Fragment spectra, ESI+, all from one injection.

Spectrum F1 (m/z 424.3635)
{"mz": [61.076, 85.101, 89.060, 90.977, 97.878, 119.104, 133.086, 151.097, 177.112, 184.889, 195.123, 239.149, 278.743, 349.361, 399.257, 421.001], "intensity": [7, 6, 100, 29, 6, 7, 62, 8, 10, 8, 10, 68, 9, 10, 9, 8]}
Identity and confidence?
Likely Laureth-5, CCCCCCCCCCCCOCCOCCOCCOCCOCCO or a close isomer (C22H46O6, [M+NH4]+). Class: Organooxygen compounds. Confidence 0.75. tR 410 s.
Chance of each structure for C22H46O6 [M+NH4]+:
- Laureth-5, CCCCCCCCCCCCOCCOCCOCCOCCOCCO (0.47)
- CCCCCCCCCCC(C)OCCOCCOCCOCCOCCO (0.17)
- CCCCCCCCCC(CC)OCCOCCOCCOCCOCCO (0.09)
- CCCCCCCC(CCCC)OCCOCCOCCOCCOCCO (0.04)
- other (0.23)
Fragment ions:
- 85.101 C6H13+
- 151.097 C6H15O4+
- 195.123 C8H19O5+
- 239.149 C10H23O6+

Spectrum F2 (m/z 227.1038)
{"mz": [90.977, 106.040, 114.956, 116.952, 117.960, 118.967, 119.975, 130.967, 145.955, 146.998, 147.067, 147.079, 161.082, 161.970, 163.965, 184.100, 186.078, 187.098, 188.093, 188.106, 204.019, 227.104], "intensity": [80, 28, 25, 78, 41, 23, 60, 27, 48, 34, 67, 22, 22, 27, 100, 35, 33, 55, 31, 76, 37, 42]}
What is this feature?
Unknown. tR 471 s.

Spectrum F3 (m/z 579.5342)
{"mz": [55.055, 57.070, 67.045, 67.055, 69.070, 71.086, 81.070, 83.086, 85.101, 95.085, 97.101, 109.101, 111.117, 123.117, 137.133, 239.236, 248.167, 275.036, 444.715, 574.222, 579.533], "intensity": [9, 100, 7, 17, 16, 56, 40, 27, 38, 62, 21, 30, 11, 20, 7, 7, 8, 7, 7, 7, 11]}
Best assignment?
C37H71O4+; most likely C37H72O5 as [M+H-H2O]+. No structure assigned. Class: Glycerolipids. Confidence 0.86. tR 478 s.
Fragment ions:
- 55.055 C4H7+
- 57.070 C4H9+
- 67.055 C5H7+
- 69.070 C5H9+
- 71.086 C5H11+
- 81.070 C6H9+
- 83.086 C6H11+
- 85.101 C6H13+
- 95.085 C7H11+
- 97.101 C7H13+
- 109.101 C8H13+
- 111.117 C8H15+
- 123.117 C9H15+
- 137.133 C10H17+
- 239.236 C16H31O+
- 579.533 C37H71O4+ precursor

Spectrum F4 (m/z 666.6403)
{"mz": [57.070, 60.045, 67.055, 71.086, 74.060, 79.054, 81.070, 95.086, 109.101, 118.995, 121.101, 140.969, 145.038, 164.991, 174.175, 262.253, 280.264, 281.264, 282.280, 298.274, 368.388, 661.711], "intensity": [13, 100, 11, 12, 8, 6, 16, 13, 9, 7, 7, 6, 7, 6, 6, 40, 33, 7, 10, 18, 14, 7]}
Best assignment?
C42H84NO4+; most likely C42H83NO4 as [M+H]+. No structure assigned. Confidence 0.90. tR 486 s.
Fragment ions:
- 57.070 C4H9+
- 60.045 C2H6NO+
- 67.055 C5H7+
- 71.086 C5H11+
- 74.060 C3H8NO+
- 79.054 C6H7+
- 81.070 C6H9+
- 95.086 C7H11+
- 109.101 C8H13+
- 121.101 C9H13+
- 262.253 C18H32N+
- 280.264 C18H34NO+
- 282.280 C18H36NO+
- 298.274 C18H36NO2+
- 368.388 C24H50NO+

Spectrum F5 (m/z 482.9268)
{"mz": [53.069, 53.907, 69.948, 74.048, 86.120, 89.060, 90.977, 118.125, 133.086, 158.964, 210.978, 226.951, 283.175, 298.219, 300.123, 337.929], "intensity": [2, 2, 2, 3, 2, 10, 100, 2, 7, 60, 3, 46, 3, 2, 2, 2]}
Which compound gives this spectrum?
Likely inorganic or metal-containing ion. Confidence 0.80. tR 495 s.

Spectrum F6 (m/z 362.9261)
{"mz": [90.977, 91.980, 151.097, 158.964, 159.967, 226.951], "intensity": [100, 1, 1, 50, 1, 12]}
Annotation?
Reads as salt cluster ion (C5H5O10Na6+). Confidence 0.94. tR 496 s.

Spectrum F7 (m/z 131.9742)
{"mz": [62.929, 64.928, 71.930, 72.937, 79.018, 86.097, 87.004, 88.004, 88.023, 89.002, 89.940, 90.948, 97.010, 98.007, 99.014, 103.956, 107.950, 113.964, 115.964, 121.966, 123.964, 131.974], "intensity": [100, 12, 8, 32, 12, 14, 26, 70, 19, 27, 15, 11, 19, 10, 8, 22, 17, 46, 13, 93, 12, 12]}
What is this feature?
Precursor loses H2O to 113.964. tR 519 s.

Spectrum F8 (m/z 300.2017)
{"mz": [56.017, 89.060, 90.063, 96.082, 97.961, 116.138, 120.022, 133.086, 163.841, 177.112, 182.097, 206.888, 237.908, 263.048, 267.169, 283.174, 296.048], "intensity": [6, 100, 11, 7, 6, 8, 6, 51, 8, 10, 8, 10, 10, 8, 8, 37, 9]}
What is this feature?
Tentatively Hexaethylene glycol, OCCOCCOCCOCCOCCOCCO (C12H26O7, [M+NH4]+). The call may need more than this one scan. Confidence 0.51. tR 555 s.
Chance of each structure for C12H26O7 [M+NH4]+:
- Hexaethylene glycol, OCCOCCOCCOCCOCCOCCO (0.51)
- other (0.49)
Fragment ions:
- 89.060 C4H9O2+
- 133.086 C6H13O3+
- 283.174 C12H27O7+ (NH3 lost)

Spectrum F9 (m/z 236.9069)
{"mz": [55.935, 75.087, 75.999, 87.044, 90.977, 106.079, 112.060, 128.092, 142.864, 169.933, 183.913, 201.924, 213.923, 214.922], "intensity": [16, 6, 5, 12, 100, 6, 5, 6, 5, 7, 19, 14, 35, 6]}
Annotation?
Likely inorganic or metal-containing ion. Confidence 0.80. tR 594 s.

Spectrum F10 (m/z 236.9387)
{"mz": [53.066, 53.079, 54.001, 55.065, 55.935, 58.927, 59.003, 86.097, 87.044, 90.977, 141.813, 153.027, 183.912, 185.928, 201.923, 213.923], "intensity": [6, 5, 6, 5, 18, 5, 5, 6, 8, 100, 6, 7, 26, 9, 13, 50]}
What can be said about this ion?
Likely inorganic or metal-containing ion. Confidence 0.80. tR 599 s.

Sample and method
Acquired on: Q Exactive
Run details: blank injection
Study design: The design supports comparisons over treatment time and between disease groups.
Project: Untargeted Metabolomics Samples UCSD
MassIVE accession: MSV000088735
